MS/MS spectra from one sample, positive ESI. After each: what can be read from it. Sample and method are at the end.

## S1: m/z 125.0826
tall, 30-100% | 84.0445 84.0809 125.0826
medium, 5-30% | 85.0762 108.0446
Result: Fragments with one fitting formula: 84.0809 C5H10N+, 84.0445 C4H6NO+. Often a marker: 84.0809 (lysine or pipecolate immonium), 84.0445 (glutamate or glutamine fragment); isomers are possible. No formula scored well. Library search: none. Retention 6.0 min.

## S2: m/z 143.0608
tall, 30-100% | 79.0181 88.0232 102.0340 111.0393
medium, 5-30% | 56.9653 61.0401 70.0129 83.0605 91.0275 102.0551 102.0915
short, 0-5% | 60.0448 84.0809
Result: Fragments with one fitting formula: 102.0340 C7H4N+. No formula scored well. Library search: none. Retention 6.0 min.

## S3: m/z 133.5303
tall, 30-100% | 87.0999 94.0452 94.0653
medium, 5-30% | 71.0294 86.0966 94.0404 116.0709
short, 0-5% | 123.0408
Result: No formula scored well. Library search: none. Retention 6.1 min.

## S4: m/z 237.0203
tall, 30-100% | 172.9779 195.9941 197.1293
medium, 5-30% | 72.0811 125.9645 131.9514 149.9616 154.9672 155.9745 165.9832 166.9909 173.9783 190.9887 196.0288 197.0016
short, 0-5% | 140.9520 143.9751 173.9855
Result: Likely metal adduct ion. Confidence 0.66. Retention 6.1 min.

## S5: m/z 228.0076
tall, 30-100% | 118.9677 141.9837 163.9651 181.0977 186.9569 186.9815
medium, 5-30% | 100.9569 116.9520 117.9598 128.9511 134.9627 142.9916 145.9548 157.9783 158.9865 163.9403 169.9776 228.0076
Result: Likely inorganic or metal-containing ion. Confidence 0.80. Retention 6.1 min.

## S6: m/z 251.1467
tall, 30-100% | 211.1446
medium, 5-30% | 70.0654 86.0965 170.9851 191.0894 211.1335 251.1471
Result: Fragments with one fitting formula: 86.0965 C5H12N+, 70.0654 C4H8N+. Often a marker: 86.0965 (leucine or isoleucine immonium); isomers are possible. No formula scored well. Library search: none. Retention 6.3 min.

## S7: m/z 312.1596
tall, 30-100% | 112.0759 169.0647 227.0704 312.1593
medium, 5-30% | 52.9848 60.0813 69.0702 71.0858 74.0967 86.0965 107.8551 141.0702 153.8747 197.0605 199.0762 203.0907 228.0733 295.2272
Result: Main product ions: 227.0704 C14H11O3+, 199.0762 C13H11O2+, 197.0605 C13H9O2+, 169.0647 C12H9O+, 141.0702 C11H9+, 112.0759 C6H10NO+. Tentatively Piperettine, O=C(C=CC=CC=Cc1ccc2c(c1)OCO2)N1CCCCC1 (C19H21NO3, [M+H]+). Likely class: Benzodioxoles. Confidence 0.70. Retention 6.4 min.
Chance of each structure for C19H21NO3 [M+H]+: Piperettine, O=C(C=CC=CC=Cc1ccc2c(c1)OCO2)N1CCCCC1: 70%; something else: 30%

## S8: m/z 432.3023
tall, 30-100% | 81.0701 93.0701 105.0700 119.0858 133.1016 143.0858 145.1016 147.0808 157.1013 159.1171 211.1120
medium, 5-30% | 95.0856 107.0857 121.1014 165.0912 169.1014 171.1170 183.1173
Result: Fragments with one fitting formula: 119.0858 C9H11+, 105.0700 C8H9+, 93.0701 C7H9+. Formula candidates: C27H43ClNO+ (100% of fragment height). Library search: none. Retention 6.4 min.

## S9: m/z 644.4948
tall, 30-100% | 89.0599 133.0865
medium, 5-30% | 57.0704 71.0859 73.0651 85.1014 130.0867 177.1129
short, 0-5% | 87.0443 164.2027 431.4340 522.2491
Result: Fragments: 133.0865 C6H13O3+, 89.0599 C4H9O2+. [M+NH4]+ of C32H66O11; a weak lead is CCCCCCCCCCCCOCCOCCOCCOCCOCCOCCOCCOCCOCCOCCO or something close to it. Likely class: Organooxygen compounds. Confidence 0.52. Retention 6.6 min.
Chance of each structure for C32H66O11 [M+NH4]+: CCCCCCCCCCCCOCCOCCOCCOCCOCCOCCOCCOCCOCCOCCO: 52%; something else: 48%

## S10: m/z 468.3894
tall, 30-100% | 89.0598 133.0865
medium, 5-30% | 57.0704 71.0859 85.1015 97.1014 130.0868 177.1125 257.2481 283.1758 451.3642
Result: Precursor loses NH3 to 451.3642. Assigned ions: 71.0859 C5H11+, 57.0704 C4H9+. [M+NH4]+ of C24H50O7; a weak lead is Hexaethylene glycol monododecyl ether, CCCCCCCCCCCCOCCOCCOCCOCCOCCOCCO or something close to it. Likely class: Organooxygen compounds. Confidence 0.56. Retention 6.6 min.
Chance of each structure for C24H50O7 [M+NH4]+: Hexaethylene glycol monododecyl ether, CCCCCCCCCCCCOCCOCCOCCOCCOCCOCCO: 56%; something else: 44%

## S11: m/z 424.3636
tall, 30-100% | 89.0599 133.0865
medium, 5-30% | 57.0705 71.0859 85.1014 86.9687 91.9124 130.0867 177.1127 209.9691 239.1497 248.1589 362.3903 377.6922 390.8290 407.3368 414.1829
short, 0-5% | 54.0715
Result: Precursor loses NH3 to 407.3368. Fragment formulas: 407.3368 C22H47O6+, 239.1497 C10H23O6+, 85.1014 C6H13+, 71.0859 C5H11+, 57.0705 C4H9+. [M+NH4]+ of C22H46O6; a weak lead is Laureth-5, CCCCCCCCCCCCOCCOCCOCCOCCOCCO or something close to it. Likely class: Organooxygen compounds. Confidence 0.66. Retention 6.6 min.
Chance of each structure for C22H46O6 [M+NH4]+: Laureth-5, CCCCCCCCCCCCOCCOCCOCCOCCOCCO: 66%; CCCCCC(C)CCCCCOCCOCCOCCOCCOCCO: 7%; CCCCCCCCC(C)CCOCCOCCOCCOCCOCCO: 6%; CCCCCCC(C)CCCCOCCOCCOCCOCCOCCO: 3%; something else: 18%

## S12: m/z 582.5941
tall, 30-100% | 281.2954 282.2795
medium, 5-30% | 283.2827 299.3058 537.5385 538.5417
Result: Precursor loses C2H7N to 537.5385. Main product ions: 537.5385 C34H69N2O2+, 299.3058 C18H39N2O+, 282.2795 C18H36NO+, 281.2954 C18H37N2+. [M+NH4]+ of C36H72N2O2; probably N-[2-(hexadecanoylamino)ethyl]octadecanamide, CCCCCCCCCCCCCCCCCC(=O)NCCNC(=O)CCCCCCCCCCCCCCC or a near isomer. Confidence 0.71. Retention 6.6 min.
Chance of each structure for C36H72N2O2 [M+NH4]+: N-[2-(hexadecanoylamino)ethyl]octadecanamide, CCCCCCCCCCCCCCCCCC(=O)NCCNC(=O)CCCCCCCCCCCCCCC: 71%; something else: 29%

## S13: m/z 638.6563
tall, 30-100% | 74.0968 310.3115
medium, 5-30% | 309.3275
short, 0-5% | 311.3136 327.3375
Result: Fragments with one fitting formula: 74.0968 C4H12N+. Formula candidates: C40H84N3O2+ (54% of fragment height). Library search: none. Retention 6.6 min.

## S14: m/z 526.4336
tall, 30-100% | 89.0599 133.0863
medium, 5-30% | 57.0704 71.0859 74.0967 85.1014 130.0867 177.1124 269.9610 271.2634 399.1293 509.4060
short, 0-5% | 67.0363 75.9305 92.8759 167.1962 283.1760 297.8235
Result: Assigned ions: 509.4060 C27H57O8+, 283.1760 C12H27O7+, 271.2634 C17H35O2+, 85.1014 C6H13+, 71.0859 C5H11+, 57.0704 C4H9+. [M+NH4]+ of C27H56O8; a weak lead is CCCCCCCCCCCCCOCCOCCOCCOCCOCCOCCOCCO or something close to it. Likely class: Organooxygen compounds. Confidence 0.67. Retention 6.7 min.
Chance of each structure for C27H56O8 [M+NH4]+: CCCCCCCCCCCCCOCCOCCOCCOCCOCCOCCOCCO: 67%; CC(C)CCCCCCCCCCOCCOCCOCCOCCOCCOCCOCCO: 4%; something else: 29%

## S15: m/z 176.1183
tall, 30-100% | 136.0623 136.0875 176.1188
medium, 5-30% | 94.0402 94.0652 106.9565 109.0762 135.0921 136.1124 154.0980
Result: Ion formula probably C10H14N3+. A better scan would help confirm this. Confidence 0.78. Retention 6.9 min.

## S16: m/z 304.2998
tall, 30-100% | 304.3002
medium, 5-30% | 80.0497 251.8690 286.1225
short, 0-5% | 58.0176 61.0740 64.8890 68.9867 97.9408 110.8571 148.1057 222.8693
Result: [M]+ of C21H38N; a weak lead is Cetylpyridinium, CCCCCCCCCCCCCCCC[n+]1ccccc1 or something close to it. Retention 6.9 min.

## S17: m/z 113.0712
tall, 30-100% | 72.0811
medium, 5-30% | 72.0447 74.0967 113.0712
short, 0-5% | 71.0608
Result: Ion formula probably C5H9N2O+. The call may need more than this one scan. Much of the strong signal is not assigned to this ion. Retention 6.9 min.

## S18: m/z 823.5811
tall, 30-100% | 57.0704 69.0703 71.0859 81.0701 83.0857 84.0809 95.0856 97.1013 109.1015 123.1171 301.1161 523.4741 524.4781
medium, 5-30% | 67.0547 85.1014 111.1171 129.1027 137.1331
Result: Peaks explained: 95.0856 C7H11+, 81.0701 C6H9+. [M+H]+ of C42H83N2O11P; a weak lead is CCCCCCCCCCCCCCC(=O)OCC(COP(=O)(O)OCC(O)COC(=O)C(N)CCCCN)OC(=O)CCCCCCCCCCCCCC or something close to it. Likely class: Glycerophospholipids. Confidence 0.51. Retention 7.0 min.
Chance of each structure for C42H83N2O11P [M+H]+: CCCCCCCCCCCCCCC(=O)OCC(COP(=O)(O)OCC(O)COC(=O)C(N)CCCCN)OC(=O)CCCCCCCCCCCCCC: 24%; CC(C)CCCCCCCCCCCC(=O)OCC(COP(=O)(O)OCC(O)COC(=O)C(N)CCCCN)OC(=O)CCCCCCCCCCCC(C)C (in silico): 6%; something else: 70%

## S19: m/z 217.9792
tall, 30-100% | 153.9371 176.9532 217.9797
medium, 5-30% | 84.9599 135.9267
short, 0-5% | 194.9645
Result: Likely inorganic or metal-containing ion. Confidence 0.80. Retention 7.1 min.

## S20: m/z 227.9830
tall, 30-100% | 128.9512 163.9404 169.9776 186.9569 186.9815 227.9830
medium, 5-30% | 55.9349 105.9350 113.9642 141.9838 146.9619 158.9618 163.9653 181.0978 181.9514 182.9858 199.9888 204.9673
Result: Likely inorganic or metal-containing ion. Confidence 0.80. Retention 7.2 min.

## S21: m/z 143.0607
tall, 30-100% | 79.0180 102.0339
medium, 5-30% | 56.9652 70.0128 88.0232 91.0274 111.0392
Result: Fragments with one fitting formula: 102.0339 C7H4N+. No formula scored well. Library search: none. Retention 7.4 min.

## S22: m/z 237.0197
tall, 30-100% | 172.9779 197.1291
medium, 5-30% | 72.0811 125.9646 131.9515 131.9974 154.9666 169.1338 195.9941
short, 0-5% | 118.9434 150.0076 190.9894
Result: Likely metal adduct ion. Confidence 0.66. Retention 7.6 min.

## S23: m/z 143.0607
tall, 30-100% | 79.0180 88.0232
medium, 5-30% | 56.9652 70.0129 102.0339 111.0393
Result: Fragments with one fitting formula: 102.0339 C7H4N+. No formula scored well. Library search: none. Retention 7.8 min.

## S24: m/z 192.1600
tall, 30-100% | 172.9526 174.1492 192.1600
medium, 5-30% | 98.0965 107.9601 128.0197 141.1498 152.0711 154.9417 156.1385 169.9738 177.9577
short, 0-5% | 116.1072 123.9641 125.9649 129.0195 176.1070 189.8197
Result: Precursor loses H2O to 174.1492, 2 H2O to 156.1385. Assigned ions: 174.1492 C9H20NO2+, 156.1385 C9H18NO+, 116.1072 C6H14NO+, 98.0965 C6H12N+. C9H22NO3+; most likely C9H21NO3 as [M+H]+. No structure assigned. Confidence 0.85. Retention 7.8 min.
Chance of each structure for C9H21NO3 [M+H]+: Triisopropanolamine, CC(O)CN(CC(C)O)CC(C)O: 24%; something else: 76%

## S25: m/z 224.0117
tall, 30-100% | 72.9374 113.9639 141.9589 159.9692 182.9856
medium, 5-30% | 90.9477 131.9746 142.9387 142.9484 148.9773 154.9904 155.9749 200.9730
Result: Likely inorganic or metal-containing ion. Confidence 0.80. Retention 7.8 min.

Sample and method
Organism or sample type: Staphylococcus aureus
Instrument: Q Exactive
Preparation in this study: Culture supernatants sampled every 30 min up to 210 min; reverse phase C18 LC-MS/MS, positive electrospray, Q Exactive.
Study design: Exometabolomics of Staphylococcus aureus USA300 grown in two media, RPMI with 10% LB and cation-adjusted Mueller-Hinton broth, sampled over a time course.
Sample metadata: time: 210 min; medium: RPMI + 10% LB; material: culture supernatant; method: C18 reverse phase, positive mode, Q Exactive
Title: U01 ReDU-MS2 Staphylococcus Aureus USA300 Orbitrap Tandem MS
Keywords: RPMI, CA-MHB, Exo-metabolomics
